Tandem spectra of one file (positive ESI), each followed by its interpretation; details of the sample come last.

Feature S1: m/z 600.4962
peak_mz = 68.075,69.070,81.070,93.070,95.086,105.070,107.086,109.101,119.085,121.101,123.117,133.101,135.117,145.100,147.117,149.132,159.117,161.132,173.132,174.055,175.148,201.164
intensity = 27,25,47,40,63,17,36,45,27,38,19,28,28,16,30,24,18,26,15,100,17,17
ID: Fragments with one fitting formula: 109.101 C8H13+, 95.086 C7H11+, 81.070 C6H9+. No confident formula. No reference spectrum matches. RT 1249 s.

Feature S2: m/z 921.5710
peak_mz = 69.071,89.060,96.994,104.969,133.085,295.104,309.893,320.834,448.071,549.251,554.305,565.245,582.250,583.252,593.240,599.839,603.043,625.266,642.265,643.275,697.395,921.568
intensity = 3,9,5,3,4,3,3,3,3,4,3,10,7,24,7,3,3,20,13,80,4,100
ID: Best ion formula, uncertain: C55H77N4O8+. Confidence 0.57. RT 1269 s.

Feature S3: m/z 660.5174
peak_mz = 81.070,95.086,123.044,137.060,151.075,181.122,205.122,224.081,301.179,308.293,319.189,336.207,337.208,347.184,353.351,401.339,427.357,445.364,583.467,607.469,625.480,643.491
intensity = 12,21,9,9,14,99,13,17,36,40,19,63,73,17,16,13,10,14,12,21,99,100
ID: Losses from the precursor: NH3 to 643.491, H2O + NH3 to 625.480. C40H70NO6+; most likely C40H66O6 as [M+NH4]+. No structure assigned. RT 1294 s.

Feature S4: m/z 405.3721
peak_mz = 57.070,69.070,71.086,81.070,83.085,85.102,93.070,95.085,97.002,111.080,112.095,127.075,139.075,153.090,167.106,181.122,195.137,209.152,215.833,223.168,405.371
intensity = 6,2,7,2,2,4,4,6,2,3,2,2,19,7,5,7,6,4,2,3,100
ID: Fragments with one fitting formula: 95.085 C7H11+, 71.086 C5H11+, 57.070 C4H9+. No confident formula. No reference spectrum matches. RT 1284 s.

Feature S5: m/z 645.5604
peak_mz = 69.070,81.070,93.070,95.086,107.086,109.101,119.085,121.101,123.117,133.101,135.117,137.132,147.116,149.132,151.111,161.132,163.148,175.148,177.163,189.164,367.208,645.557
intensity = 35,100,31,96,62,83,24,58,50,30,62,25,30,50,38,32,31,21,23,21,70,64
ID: Fragments with one fitting formula: 109.101 C8H13+, 95.086 C7H11+, 81.070 C6H9+. Ranked ion formulas (unconfirmed): C45H73O2+ (score 0.63, explains 94%). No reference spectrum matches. RT 1290 s.

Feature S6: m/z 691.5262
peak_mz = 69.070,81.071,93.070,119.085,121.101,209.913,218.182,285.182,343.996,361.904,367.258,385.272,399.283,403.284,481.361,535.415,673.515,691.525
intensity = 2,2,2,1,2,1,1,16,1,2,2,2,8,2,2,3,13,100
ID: Losses from the precursor: H2O to 673.515. Fragments with one fitting formula: 121.101 C9H13+, 93.070 C7H9+, 69.070 C5H9+. No confident formula. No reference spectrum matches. RT 1293 s.

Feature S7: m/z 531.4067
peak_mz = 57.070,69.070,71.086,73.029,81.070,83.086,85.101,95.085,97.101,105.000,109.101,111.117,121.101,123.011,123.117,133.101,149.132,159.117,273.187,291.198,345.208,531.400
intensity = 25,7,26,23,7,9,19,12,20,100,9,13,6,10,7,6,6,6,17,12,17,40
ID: [M+H]+ of C30H58O5S; probably CCCCCCCCCCCCOC(=O)CCSCCC(=O)OCCCCCCC(O)CCCCC or a near isomer. Confidence 0.82. RT 1253 s.
Ranked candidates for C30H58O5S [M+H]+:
  Didodecyl 3,3'-sulphinylbispropionate, CCCCCCCCCCCCOC(=O)CC[S+]([O-])CCC(=O)OCCCCCCCCCCCC, p=0.30
  CCCCCCCCCCCCOC(=O)CCSCCC(=O)OCCCCCCC(O)CCCCC, p=0.05
  CCCCCCCCCCCCOC(=O)CCSCC(O)C(=O)OCCCCCCCCCCCC, p=0.04
  CC(C)CCCCCCCCCOC(=O)CC[S+]([O-])CCC(=O)OCCCCCCCCCC(C)C (in silico), p=0.03
  CCCCCCCCCCCCOC(=O)CCSCCC(=O)OCCCCCCCCCCCCO (in silico), p=0.03
  not listed, p=0.55

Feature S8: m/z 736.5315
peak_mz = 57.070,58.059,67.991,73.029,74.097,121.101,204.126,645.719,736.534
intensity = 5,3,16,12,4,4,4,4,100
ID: Composition C40H75NNaO9+; not identified further. Another ion of the same compound would help confirm this. RT 1277 s.

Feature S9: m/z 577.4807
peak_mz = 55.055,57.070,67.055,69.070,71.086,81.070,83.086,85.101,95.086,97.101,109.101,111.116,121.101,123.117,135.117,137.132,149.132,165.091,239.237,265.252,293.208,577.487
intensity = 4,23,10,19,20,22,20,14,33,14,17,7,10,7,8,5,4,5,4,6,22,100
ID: Fragments with one fitting formula: 95.086 C7H11+, 81.070 C6H9+, 71.086 C5H11+. No confident formula. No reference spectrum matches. RT 1296 s.

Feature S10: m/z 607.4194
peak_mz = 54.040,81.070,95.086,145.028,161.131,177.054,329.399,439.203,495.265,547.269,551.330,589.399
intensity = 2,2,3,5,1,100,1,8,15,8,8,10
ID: Ranked ion formulas (unconfirmed): C35H59O8+ (score 0.29, explains 40%). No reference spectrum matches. RT 1258 s.

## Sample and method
Species: Solanum
Mass spectrometer: Q Exactive Plus
Study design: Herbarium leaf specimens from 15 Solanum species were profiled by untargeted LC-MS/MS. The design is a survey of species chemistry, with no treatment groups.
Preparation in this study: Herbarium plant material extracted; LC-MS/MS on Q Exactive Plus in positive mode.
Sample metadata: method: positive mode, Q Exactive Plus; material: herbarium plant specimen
Study: RFA Herbarium Solanum samples 2018
Tags: Solanum, Herbarium
